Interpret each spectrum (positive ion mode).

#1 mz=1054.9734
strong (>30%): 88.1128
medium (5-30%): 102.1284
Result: Tentative composition C68H128NO6+. It comes off at 699 s. Energy setting: 40.

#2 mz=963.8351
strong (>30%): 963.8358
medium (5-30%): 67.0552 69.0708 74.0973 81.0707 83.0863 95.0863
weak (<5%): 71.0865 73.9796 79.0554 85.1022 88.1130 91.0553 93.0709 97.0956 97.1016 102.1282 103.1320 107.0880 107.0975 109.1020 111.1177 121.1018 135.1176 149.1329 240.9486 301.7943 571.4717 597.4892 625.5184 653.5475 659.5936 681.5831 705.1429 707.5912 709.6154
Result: Tentative composition C61H112NaO6+. It comes off at 697 s. Energy setting: 40.
Peak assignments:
  67.0552: C5H7+
  69.0708: C5H9+
  71.0865: C5H11+
  79.0554: C6H7+
  81.0707: C6H9+
  83.0863: C6H11+
  85.1022: C6H13+
  91.0553: C7H7+
  93.0709: C7H9+
  95.0863: C7H11+
  97.1016: C7H13+
  109.1020: C8H13+
  111.1177: C8H15+
  121.1018: C9H13+
  135.1176: C10H15+
  149.1329: C11H17+
  571.4717: C35H64NaO4+
  597.4892: C37H66NaO4+
  681.5831: C43H78NaO4+
  963.8358: C61H112NaO6+ precursor

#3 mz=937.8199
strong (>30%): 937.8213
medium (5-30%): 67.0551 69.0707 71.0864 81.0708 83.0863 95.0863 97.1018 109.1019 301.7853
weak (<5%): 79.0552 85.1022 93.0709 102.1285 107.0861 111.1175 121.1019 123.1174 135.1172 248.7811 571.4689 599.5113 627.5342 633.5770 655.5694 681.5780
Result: Tentative composition C59H110NaO6+. It comes off at 697 s. Energy setting: 40.
Peak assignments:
  67.0551: C5H7+
  69.0707: C5H9+
  71.0864: C5H11+
  79.0552: C6H7+
  81.0708: C6H9+
  83.0863: C6H11+
  85.1022: C6H13+
  93.0709: C7H9+
  95.0863: C7H11+
  97.1018: C7H13+
  107.0861: C8H11+
  109.1019: C8H13+
  111.1175: C8H15+
  121.1019: C9H13+
  123.1174: C9H15+
  135.1172: C10H15+
  627.5342: C39H72NaO4+
  937.8213: C59H110NaO6+ precursor

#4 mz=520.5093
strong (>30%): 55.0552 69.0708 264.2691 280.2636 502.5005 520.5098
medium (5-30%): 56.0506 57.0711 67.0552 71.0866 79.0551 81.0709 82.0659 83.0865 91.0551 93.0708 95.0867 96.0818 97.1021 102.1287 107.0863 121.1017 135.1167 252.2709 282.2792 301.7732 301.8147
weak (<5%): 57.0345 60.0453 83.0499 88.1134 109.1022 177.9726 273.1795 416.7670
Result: Composition C34H66NO2+; not identified further. It comes off at 700 s. Energy setting: 40.
Peak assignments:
  55.0552: C4H7+
  56.0506: C3H6N+
  57.0345: C3H5O+
  57.0711: C4H9+
  60.0453: C2H6NO+
  67.0552: C5H7+
  69.0708: C5H9+
  71.0866: C5H11+
  79.0551: C6H7+
  81.0709: C6H9+
  82.0659: C5H8N+
  83.0499: C5H7O+
  83.0865: C6H11+
  88.1134: C5H14N+
  91.0551: C7H7+
  93.0708: C7H9+
  95.0867: C7H11+
  96.0818: C6H10N+
  97.1021: C7H13+
  102.1287: C6H16N+
  107.0863: C8H11+
  109.1022: C8H13+
  121.1017: C9H13+
  135.1167: C10H15+
  252.2709: C17H34N+
  502.5005: C34H64NO+
  520.5098: C34H66NO2+ precursor

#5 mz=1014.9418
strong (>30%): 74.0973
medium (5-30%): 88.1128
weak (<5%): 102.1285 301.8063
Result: Tentative composition C65H124NO6+. Class: Glycerolipids. A better scan would help confirm this. It comes off at 699 s. Energy setting: 40.

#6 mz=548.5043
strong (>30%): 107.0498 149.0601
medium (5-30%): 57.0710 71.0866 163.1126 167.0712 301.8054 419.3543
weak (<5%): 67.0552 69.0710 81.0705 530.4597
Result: Likely Irganox 1076, CCCCCCCCCCCCCCCCCCOC(=O)CCc1cc(C(C)(C)C)c(O)c(C(C)(C)C)c1 or a close isomer (C35H62O3, [M+NH4]+). Class: Fatty Acyls. It comes off at 702 s. Energy setting: 40.
Candidates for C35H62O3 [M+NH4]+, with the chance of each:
  Irganox 1076, CCCCCCCCCCCCCCCCCCOC(=O)CCc1cc(C(C)(C)C)c(O)c(C(C)(C)C)c1: 78%
  none of these: 22%
Peak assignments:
  57.0710: C4H9+
  67.0552: C5H7+
  71.0866: C5H11+
  107.0498: C7H7O+
  149.0601: C9H9O2+
  163.1126: C11H15O+
  167.0712: C9H11O3+
  419.3543: C27H47O3+

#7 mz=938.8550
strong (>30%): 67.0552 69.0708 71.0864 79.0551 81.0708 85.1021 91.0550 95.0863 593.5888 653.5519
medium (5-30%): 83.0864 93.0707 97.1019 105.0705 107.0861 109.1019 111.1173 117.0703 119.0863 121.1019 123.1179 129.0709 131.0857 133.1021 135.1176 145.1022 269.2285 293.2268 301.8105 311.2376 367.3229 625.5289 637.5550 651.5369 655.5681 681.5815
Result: Tentative composition C61H112NO5+. It comes off at 700 s. Energy setting: 40.
Peak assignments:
  67.0552: C5H7+
  69.0708: C5H9+
  71.0864: C5H11+
  79.0551: C6H7+
  81.0708: C6H9+
  83.0864: C6H11+
  85.1021: C6H13+
  91.0550: C7H7+
  93.0707: C7H9+
  95.0863: C7H11+
  97.1019: C7H13+
  105.0705: C8H9+
  107.0861: C8H11+
  109.1019: C8H13+
  111.1173: C8H15+
  117.0703: C9H9+
  119.0863: C9H11+
  121.1019: C9H13+
  123.1179: C9H15+
  129.0709: C10H9+
  131.0857: C10H11+
  133.1021: C10H13+
  135.1176: C10H15+
  145.1022: C11H13+
  269.2285: C20H29+
  367.3229: C23H43O3+
  593.5888: C39H77O3+
  655.5681: C43H75O4+

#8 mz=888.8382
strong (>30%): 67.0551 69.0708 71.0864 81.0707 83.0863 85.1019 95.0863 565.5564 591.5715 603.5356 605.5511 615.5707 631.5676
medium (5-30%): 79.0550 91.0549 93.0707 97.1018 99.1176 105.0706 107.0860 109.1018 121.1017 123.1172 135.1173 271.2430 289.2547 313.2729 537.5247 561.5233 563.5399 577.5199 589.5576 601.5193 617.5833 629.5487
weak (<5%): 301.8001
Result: Tentative composition C57H110NO5+. It comes off at 702 s. Energy setting: 40.
Peak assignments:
  67.0551: C5H7+
  69.0708: C5H9+
  71.0864: C5H11+
  79.0550: C6H7+
  81.0707: C6H9+
  83.0863: C6H11+
  85.1019: C6H13+
  91.0549: C7H7+
  93.0707: C7H9+
  95.0863: C7H11+
  97.1018: C7H13+
  99.1176: C7H15+
  105.0706: C8H9+
  107.0860: C8H11+
  109.1018: C8H13+
  121.1017: C9H13+
  123.1172: C9H15+
  135.1173: C10H15+
  271.2430: C20H31+
  289.2547: C20H33O+
  589.5576: C39H73O3+

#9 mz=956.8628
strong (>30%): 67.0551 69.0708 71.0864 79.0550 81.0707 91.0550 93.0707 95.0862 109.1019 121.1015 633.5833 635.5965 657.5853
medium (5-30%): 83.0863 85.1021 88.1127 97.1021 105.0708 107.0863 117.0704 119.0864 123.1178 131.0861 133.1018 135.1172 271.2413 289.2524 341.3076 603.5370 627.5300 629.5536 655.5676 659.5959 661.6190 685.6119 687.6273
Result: Composition C61H114NO6+; not identified further. Class: Glycerolipids. It comes off at 698 s. Energy setting: 40.
Peak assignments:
  67.0551: C5H7+
  69.0708: C5H9+
  71.0864: C5H11+
  79.0550: C6H7+
  81.0707: C6H9+
  83.0863: C6H11+
  85.1021: C6H13+
  91.0550: C7H7+
  93.0707: C7H9+
  95.0862: C7H11+
  97.1021: C7H13+
  105.0708: C8H9+
  107.0863: C8H11+
  109.1019: C8H13+
  117.0704: C9H9+
  119.0864: C9H11+
  121.1015: C9H13+
  123.1178: C9H15+
  131.0861: C10H11+
  133.1018: C10H13+
  135.1172: C10H15+
  341.3076: C21H41O3+
  603.5370: C39H71O4+
  629.5536: C41H73O4+
  657.5853: C43H77O4+
  661.6190: C43H81O4+

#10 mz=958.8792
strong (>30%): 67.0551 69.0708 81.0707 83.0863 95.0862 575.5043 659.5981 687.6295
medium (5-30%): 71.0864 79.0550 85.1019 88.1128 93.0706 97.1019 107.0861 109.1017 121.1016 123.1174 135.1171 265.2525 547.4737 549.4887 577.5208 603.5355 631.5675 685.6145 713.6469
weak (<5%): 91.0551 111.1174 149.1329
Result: Composition C61H116NO6+; not identified further. Class: Glycerolipids. It comes off at 698 s. Energy setting: 40.
Peak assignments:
  67.0551: C5H7+
  69.0708: C5H9+
  71.0864: C5H11+
  79.0550: C6H7+
  81.0707: C6H9+
  83.0863: C6H11+
  85.1019: C6H13+
  93.0706: C7H9+
  95.0862: C7H11+
  97.1019: C7H13+
  107.0861: C8H11+
  109.1017: C8H13+
  111.1174: C8H15+
  121.1016: C9H13+
  123.1174: C9H15+
  135.1171: C10H15+
  149.1329: C11H17+
  577.5208: C37H69O4+
  713.6469: C47H85O4+

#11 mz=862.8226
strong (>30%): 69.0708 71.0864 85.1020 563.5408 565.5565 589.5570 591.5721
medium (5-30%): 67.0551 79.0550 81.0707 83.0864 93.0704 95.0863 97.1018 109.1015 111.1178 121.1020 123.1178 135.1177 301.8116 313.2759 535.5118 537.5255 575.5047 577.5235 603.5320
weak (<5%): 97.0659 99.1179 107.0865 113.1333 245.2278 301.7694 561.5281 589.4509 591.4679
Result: Tentative composition C55H108NO5+. It comes off at 698 s. Energy setting: 40.
Peak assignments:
  67.0551: C5H7+
  69.0708: C5H9+
  71.0864: C5H11+
  79.0550: C6H7+
  81.0707: C6H9+
  83.0864: C6H11+
  85.1020: C6H13+
  93.0704: C7H9+
  95.0863: C7H11+
  97.1018: C7H13+
  99.1179: C7H15+
  107.0865: C8H11+
  109.1015: C8H13+
  111.1178: C8H15+
  121.1020: C9H13+
  123.1178: C9H15+
  135.1177: C10H15+
  313.2759: C19H37O3+
  535.5118: C35H67O3+
  577.5235: C37H69O4+

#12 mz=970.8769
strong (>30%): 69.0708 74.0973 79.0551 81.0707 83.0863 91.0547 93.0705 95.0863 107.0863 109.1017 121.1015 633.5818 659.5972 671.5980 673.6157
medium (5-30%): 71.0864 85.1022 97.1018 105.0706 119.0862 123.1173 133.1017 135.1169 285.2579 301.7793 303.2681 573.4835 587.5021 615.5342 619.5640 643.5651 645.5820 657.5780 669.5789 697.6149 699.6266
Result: Tentative composition C62H116NO6+. It comes off at 699 s. Energy setting: 40.
Peak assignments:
  69.0708: C5H9+
  71.0864: C5H11+
  79.0551: C6H7+
  81.0707: C6H9+
  83.0863: C6H11+
  85.1022: C6H13+
  91.0547: C7H7+
  93.0705: C7H9+
  95.0863: C7H11+
  97.1018: C7H13+
  105.0706: C8H9+
  107.0863: C8H11+
  109.1017: C8H13+
  119.0862: C9H11+
  121.1015: C9H13+
  123.1173: C9H15+
  133.1017: C10H13+
  135.1169: C10H15+
  673.6157: C44H81O4+

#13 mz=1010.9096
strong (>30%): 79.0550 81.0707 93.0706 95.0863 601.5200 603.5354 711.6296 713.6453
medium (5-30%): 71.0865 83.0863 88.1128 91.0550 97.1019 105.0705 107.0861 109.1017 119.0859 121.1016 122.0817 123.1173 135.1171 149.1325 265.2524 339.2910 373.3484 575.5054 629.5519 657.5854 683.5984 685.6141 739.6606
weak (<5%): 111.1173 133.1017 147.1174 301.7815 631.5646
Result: Composition C65H120NO6+; not identified further. Class: Glycerolipids. It comes off at 701 s. Energy setting: 40.
Peak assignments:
  71.0865: C5H11+
  79.0550: C6H7+
  81.0707: C6H9+
  83.0863: C6H11+
  91.0550: C7H7+
  93.0706: C7H9+
  95.0863: C7H11+
  97.1019: C7H13+
  105.0705: C8H9+
  107.0861: C8H11+
  109.1017: C8H13+
  111.1173: C8H15+
  119.0859: C9H11+
  121.1016: C9H13+
  123.1173: C9H15+
  133.1017: C10H13+
  135.1171: C10H15+
  149.1325: C11H17+
  339.2910: C21H39O3+
  373.3484: C26H45O+
  575.5054: C37H67O4+
  657.5854: C43H77O4+

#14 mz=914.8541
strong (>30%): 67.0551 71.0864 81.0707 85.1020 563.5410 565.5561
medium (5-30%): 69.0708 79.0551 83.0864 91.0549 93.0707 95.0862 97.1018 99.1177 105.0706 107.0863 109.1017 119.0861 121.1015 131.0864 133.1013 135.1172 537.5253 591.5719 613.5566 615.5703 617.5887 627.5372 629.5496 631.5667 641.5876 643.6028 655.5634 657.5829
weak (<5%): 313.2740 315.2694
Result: Ion C59H112NO5+, likely [M+NH4]+ of C59H108O5; structure open. It comes off at 702 s. Energy setting: 40.
Peak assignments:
  67.0551: C5H7+
  69.0708: C5H9+
  71.0864: C5H11+
  79.0551: C6H7+
  81.0707: C6H9+
  83.0864: C6H11+
  85.1020: C6H13+
  91.0549: C7H7+
  93.0707: C7H9+
  95.0862: C7H11+
  97.1018: C7H13+
  99.1177: C7H15+
  105.0706: C8H9+
  107.0863: C8H11+
  109.1017: C8H13+
  119.0861: C9H11+
  121.1015: C9H13+
  131.0864: C10H11+
  133.1013: C10H13+
  135.1172: C10H15+
  315.2694: C22H35O+
  617.5887: C41H77O3+

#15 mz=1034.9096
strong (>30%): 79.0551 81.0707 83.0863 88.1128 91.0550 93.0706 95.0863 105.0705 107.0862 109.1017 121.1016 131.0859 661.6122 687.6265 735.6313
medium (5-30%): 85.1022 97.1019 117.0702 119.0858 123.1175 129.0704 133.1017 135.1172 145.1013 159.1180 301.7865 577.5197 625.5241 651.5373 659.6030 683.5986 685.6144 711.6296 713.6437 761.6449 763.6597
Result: Tentative composition C67H120NO6+. It comes off at 699 s. Energy setting: 40.
Peak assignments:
  79.0551: C6H7+
  81.0707: C6H9+
  83.0863: C6H11+
  85.1022: C6H13+
  91.0550: C7H7+
  93.0706: C7H9+
  95.0863: C7H11+
  97.1019: C7H13+
  105.0705: C8H9+
  107.0862: C8H11+
  109.1017: C8H13+
  117.0702: C9H9+
  119.0858: C9H11+
  121.1016: C9H13+
  123.1175: C9H15+
  129.0704: C10H9+
  131.0859: C10H11+
  133.1017: C10H13+
  135.1172: C10H15+
  145.1013: C11H13+
  159.1180: C12H15+
  625.5241: C41H69O4+
  651.5373: C43H71O4+
  659.6030: C43H79O4+
  735.6313: C49H83O4+

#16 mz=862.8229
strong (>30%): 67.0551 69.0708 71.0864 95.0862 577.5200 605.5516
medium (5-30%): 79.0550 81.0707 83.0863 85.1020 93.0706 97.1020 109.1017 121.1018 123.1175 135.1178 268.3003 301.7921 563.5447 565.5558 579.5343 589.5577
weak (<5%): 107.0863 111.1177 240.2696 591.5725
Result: Tentative composition C55H108NO5+. Class: Glycerolipids. It comes off at 702 s. Energy setting: 40.
Peak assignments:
  67.0551: C5H7+
  69.0708: C5H9+
  71.0864: C5H11+
  79.0550: C6H7+
  81.0707: C6H9+
  83.0863: C6H11+
  85.1020: C6H13+
  93.0706: C7H9+
  95.0862: C7H11+
  97.1020: C7H13+
  109.1017: C8H13+
  121.1018: C9H13+
  123.1175: C9H15+
  135.1178: C10H15+
  563.5447: C37H71O3+
  589.5577: C39H73O3+

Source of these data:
Organism or sample type: Homo sapiens; Rickettsia parkeri
Mass spectrometer: Thermo Q Exactive HF hybrid Orbitrap
Study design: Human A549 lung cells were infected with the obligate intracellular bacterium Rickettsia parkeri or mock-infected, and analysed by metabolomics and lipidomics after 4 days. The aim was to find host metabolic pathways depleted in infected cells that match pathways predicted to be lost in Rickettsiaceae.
Sample: material: A549 cells; time: 4 days; treatment: Rickettsia parkeri infection; strain: A549
Dataset: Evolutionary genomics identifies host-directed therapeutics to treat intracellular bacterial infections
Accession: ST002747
